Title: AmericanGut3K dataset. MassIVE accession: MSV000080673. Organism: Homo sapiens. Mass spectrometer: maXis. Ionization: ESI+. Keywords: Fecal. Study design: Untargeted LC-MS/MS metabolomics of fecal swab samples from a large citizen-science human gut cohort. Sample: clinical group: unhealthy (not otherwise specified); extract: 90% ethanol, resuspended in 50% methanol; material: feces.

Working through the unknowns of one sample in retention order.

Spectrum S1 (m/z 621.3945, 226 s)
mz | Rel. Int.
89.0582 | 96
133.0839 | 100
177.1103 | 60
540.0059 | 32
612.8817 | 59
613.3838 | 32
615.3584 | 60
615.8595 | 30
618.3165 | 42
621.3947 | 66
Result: Ion formula probably C30H57N2O11+. This ion alone may not settle the call.

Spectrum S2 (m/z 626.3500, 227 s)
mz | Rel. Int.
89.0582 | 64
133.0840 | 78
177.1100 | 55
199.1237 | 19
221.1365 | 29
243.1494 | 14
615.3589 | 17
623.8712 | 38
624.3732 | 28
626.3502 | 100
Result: Ion formula probably C30H53NNaO11+. This ion alone may not settle the call. Estimated probability 0.75.
Fragment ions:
89.0582 C4H9O2+
133.0840 C6H13O3+
177.1100 C8H17O4+
221.1365 C10H21O5+
626.3502 precursor

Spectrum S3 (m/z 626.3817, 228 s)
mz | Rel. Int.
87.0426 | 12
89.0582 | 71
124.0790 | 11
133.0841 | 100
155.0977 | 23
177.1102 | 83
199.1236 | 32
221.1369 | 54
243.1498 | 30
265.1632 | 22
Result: Ion formula probably C33H56NO10+. This spectrum alone may not be enough to confirm it. Estimated probability 0.58.
Fragment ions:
87.0426 C4H7O2+
89.0582 C4H9O2+
133.0841 C6H13O3+
177.1102 C8H17O4+
221.1369 C10H21O5+
265.1632 C12H25O6+

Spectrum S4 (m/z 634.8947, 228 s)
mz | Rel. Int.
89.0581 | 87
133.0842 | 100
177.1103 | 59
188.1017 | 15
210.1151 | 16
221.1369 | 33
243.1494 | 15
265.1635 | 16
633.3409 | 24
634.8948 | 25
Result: Fragments with one fitting formula: 89.0581 C4H9O2+. Possible markers: 89.0581 (polyethylene glycol unit).

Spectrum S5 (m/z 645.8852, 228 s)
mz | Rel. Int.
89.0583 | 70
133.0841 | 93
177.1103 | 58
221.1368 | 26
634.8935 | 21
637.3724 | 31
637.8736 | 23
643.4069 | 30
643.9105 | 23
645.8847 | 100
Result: Fragments with one fitting formula: 89.0583 C4H9O2+. Possible markers: 89.0583 (polyethylene glycol unit).

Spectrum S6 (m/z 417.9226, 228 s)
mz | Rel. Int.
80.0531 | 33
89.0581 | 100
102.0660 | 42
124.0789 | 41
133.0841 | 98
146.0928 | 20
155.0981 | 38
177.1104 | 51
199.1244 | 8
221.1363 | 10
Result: Fragments with one fitting formula: 89.0581 C4H9O2+. Possible markers: 89.0581 (polyethylene glycol unit).

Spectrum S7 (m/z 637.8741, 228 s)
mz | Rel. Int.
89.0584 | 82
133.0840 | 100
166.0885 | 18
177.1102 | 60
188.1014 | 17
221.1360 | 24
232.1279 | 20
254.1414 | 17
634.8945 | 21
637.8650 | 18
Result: Fragments with one fitting formula: 89.0584 C4H9O2+. Possible markers: 89.0584 (polyethylene glycol unit).

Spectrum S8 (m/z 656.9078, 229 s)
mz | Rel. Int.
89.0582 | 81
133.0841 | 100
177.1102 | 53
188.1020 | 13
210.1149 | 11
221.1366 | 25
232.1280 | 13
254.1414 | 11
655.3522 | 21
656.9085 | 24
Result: Fragments with one fitting formula: 89.0582 C4H9O2+. Possible markers: 89.0582 (polyethylene glycol unit).
